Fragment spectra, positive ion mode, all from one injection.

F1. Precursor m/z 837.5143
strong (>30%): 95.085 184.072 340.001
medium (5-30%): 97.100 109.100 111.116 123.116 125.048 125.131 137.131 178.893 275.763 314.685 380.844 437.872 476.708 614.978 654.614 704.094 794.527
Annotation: Low-mass fragments fit 137.131 C10H17+, 125.131 C9H17+, 123.116 C9H15+, 111.116 C8H15+, 109.100 C8H13+, 97.100 C7H13+, 95.085 C7H11+. Elutes at 64.4 min.

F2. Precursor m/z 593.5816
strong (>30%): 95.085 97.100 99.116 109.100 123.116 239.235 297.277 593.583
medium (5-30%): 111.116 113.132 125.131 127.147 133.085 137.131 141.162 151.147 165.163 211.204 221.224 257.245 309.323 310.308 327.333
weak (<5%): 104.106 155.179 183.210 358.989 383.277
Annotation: Best ion formula, uncertain: C39H77O3+. Another ion of the same compound would help confirm this. Elutes at 62.5 min.
Assigned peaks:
  95.085: C7H11+
  97.100: C7H13+
  99.116: C7H15+
  109.100: C8H13+
  111.116: C8H15+
  113.132: C8H17+
  123.116: C9H15+
  125.131: C9H17+
  127.147: C9H19+
  137.131: C10H17+
  141.162: C10H21+
  151.147: C11H19+
  155.179: C11H23+
  165.163: C12H21+
  183.210: C13H27+
  211.204: C14H27O+
  221.224: C16H29+
  239.235: C16H31O+
  257.245: C16H33O2+
  297.277: C19H37O2+
  593.583: C39H77O3+ (precursor)

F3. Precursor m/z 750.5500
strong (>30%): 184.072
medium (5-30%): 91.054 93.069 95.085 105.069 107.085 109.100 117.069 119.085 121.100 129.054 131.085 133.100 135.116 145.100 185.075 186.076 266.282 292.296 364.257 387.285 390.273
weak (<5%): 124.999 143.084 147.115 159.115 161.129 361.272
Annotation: Low-mass fragments fit 145.100 C11H13+, 135.116 C10H15+, 133.100 C10H13+, 131.085 C10H11+, 129.054 C6H9O3+, 121.100 C9H13+, 119.085 C9H11+, 117.069 C9H9+, 109.100 C8H13+, 107.085 C8H11+, 105.069 C8H9+, 95.085 C7H11+, 93.069 C7H9+, 91.054 C7H7+. Elutes at 63.3 min.

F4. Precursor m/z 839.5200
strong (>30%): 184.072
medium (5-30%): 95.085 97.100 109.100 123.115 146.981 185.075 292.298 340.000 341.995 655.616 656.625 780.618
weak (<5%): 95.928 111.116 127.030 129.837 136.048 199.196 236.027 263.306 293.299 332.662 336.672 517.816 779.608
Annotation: Low-mass fragments fit 123.115 C9H15+, 109.100 C8H13+, 97.100 C7H13+, 95.085 C7H11+. Elutes at 64.5 min.

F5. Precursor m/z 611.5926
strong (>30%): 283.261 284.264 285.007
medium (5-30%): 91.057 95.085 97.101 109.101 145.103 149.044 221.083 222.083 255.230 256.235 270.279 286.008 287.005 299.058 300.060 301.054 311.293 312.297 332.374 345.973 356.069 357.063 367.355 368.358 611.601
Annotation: Best ion formula, uncertain: C39H79O4+. A better scan would help confirm this. Some main peaks are unassigned, so the spectrum may be mixed. Elutes at 62.5 min.

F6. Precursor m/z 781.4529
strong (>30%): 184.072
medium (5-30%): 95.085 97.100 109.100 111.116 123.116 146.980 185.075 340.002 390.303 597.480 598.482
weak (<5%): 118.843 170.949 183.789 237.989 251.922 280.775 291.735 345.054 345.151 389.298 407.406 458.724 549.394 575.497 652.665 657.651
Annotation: Low-mass fragments fit 123.116 C9H15+, 111.116 C8H15+, 109.100 C8H13+, 97.100 C7H13+, 95.085 C7H11+. Elutes at 63.5 min.

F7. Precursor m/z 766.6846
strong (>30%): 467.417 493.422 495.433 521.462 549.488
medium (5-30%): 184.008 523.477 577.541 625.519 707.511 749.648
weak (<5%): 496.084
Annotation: The ion is C47H92NO6+. Elutes at 64.5 min.

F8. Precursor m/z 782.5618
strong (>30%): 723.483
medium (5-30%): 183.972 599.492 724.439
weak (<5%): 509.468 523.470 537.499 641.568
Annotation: Best ion formula, uncertain: C42H82NNaO8P+. Elutes at 65.7 min.

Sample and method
Organism or sample type: Homo sapiens
MS platform: LTQ Orbitrap Velos
Preparation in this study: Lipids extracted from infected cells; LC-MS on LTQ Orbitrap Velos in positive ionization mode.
Run details: method: lipidomics, positive ionization, LTQ Orbitrap Velos; treatment: icSARS-CoV delta ORF6 mutant infection; material: cells; time: 0 h post-infection; strain: 2B4; dose: MOI 5
Study: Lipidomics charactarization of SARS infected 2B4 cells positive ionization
